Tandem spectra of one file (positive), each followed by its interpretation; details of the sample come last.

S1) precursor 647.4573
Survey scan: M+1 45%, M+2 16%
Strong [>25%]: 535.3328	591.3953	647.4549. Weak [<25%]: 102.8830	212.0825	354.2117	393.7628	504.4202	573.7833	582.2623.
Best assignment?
Best ion formula, uncertain: C42H64O3P+. Elutes at 19.5 min. CE 25.

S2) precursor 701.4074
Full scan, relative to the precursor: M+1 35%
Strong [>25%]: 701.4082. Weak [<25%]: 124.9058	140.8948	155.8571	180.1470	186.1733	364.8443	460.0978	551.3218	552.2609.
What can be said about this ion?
Composition C42H63KO4P+; not identified further. This ion alone may not settle the call. Elutes at 20.4 min. CE 25.

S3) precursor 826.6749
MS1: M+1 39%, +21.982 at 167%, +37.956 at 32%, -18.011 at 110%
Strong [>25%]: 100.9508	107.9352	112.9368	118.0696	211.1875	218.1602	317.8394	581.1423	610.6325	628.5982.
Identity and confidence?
A weak lead: HexCer 42:1;O4, C48H93NO10, [M+H-H2O]+. Much of the strong signal is not assigned to this ion. Elutes at 21.5 min. CE 25.

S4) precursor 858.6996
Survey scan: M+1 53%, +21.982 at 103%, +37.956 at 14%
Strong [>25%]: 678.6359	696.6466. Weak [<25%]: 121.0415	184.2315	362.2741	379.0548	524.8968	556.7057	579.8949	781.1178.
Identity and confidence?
Best ion formula, uncertain: C49H96NO10+. Elutes at 21.7 min. CE 25.

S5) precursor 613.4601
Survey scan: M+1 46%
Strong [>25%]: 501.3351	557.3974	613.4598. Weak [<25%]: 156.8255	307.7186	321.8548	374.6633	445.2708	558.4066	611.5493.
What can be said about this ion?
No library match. Candidate ion formulas, none certain: C42H61O3+ 0.69. The first would be C42H60O3 as [M+H]+. Assuming C42H61O3+: fragment formulas: 557.3974 C38H53O3+, 501.3351 C34H45O3+, 445.2708 C30H37O3+. Elutes at 21.9 min. CE 25.

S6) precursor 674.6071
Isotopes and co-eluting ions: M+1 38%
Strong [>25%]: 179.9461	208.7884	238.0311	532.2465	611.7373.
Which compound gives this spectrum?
Likely inorganic or metal-containing ion. Elutes at 22.0 min. CE 25.

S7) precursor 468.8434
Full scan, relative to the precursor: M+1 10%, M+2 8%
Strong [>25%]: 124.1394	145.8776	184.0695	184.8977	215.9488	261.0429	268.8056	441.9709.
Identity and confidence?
Likely inorganic or metal-containing ion. Elutes at 22.2 min. CE 25.

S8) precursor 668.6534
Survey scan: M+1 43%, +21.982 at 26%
Strong [>25%]: 282.2788	650.6430 [C42H84NO3+ loss of H2O]	651.6384	668.6526 [C42H86NO4+ precursor]. Weak [<25%]: 184.8878	243.9556	264.2717	283.2803	300.2885 [C18H38NO2+]	632.6296 [C42H82NO2+ loss of 2 H2O].
Identity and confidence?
Likely the lipid Cer 42:0;O3 (C42H85NO4, [M+H]+). Elutes at 23.1 min. CE 25.

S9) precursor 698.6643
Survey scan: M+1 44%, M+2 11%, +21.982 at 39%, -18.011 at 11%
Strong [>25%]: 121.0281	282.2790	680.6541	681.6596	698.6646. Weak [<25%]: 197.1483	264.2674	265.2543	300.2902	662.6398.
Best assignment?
Composition C43H88NO5+; not identified further. Elutes at 23.2 min. CE 25.

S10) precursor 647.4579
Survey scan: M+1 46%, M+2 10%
Strong [>25%]: 647.4573 [C42H64O3P+ precursor]. Weak [<25%]: 239.1201	295.1817	347.1772 [C27H23+]	355.2389 [C20H36O3P+]	407.2340	441.2905	501.3456 [C31H50O3P+ loss of C11H14]	591.3932 [C38H56O3P+ loss of C4H8]	592.3975.
What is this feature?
Likely formula C42H63O3P ([M+H]+, ion C42H64O3P+). Class: Benzene and substituted derivatives. Elutes at 24.1 min. CE 25.

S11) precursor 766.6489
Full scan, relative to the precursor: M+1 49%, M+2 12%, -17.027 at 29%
Strong [>25%]: 109.1011 [C8H13+]	123.1162 [C9H15+]	135.1167 [C10H15+]	149.1322 [C11H17+]	151.0749 [C9H11O2+]. Weak [<25%]: 121.1010 [C9H13+]	137.1324 [C10H17+]	163.1487	177.1631 [C13H21+]	766.6382 [C53H84NO2+ precursor].
Which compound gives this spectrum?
Likely formula C53H80O2 ([M+NH4]+, ion C53H84NO2+). This scan alone may not settle the call. Elutes at 26.1 min. CE 25.
Structure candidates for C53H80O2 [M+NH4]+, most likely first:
  33% Plastoquinone, CC(C)=CCCC(C)=CCCC(C)=CCCC(C)=CCCC(C)=CCCC(C)=CCCC(C)=CCCC(C)=CCCC(C)=CCC1=CC(=O)C(C)=C(C)C1=O
  3% CC(C)=CCCC(C)=CCCC(C)=CCCC(C)=CCCC(C)=CCCC=C(C)CCC(C)=CCCC(C)=CCCC(C)=CCC1=CC(=O)C(C)=C(C)C1=O
  64% not listed

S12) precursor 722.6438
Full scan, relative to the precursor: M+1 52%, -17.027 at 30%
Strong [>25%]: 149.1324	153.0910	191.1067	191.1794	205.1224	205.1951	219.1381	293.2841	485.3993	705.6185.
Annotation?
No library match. Formula: undetermined. Elutes at 27.1 min. CE 25.

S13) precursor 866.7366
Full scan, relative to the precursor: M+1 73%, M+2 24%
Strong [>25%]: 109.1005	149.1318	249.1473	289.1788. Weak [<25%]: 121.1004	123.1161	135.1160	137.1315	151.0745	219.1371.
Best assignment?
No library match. Formula: undetermined. Elutes at 27.2 min. CE 25.

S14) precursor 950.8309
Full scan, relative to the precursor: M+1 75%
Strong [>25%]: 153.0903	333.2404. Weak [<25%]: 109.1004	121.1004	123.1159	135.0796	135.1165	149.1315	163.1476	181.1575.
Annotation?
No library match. Formula: undetermined. Elutes at 27.4 min. CE 25.

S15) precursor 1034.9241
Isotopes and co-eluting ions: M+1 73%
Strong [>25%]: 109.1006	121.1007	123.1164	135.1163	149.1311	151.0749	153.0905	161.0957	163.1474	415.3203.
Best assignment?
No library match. Formula: undetermined. Elutes at 28.1 min. CE 25.

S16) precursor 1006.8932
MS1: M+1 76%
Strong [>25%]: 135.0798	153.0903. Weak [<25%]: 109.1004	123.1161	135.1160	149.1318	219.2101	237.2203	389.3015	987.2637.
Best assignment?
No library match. Formula: undetermined. Elutes at 28.2 min. CE 25.

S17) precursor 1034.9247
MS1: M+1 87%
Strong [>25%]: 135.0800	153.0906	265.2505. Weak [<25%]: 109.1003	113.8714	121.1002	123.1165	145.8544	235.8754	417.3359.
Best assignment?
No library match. Formula: undetermined. Elutes at 28.6 min. CE 25.

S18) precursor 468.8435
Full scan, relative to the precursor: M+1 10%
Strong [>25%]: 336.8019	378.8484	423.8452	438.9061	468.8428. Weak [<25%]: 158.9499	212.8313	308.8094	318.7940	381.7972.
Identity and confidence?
Likely inorganic or metal-containing ion. Elutes at 32.4 min. CE 25.

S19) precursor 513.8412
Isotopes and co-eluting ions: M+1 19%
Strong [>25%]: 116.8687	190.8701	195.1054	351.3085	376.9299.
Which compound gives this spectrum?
Likely inorganic or metal-containing ion. Elutes at 32.4 min. CE 25.

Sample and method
Sample origin: Hevea spruceana
Acquired on: Thermo LTQ XL
Run details: method: positive mode, reversed phase C18; material: latex; chromatography: Reversed phase; CERI L-column3 C18 Metal-Free column (100 x 2mm, 2µm); species: H. spruceana; sample source: Latex
Study: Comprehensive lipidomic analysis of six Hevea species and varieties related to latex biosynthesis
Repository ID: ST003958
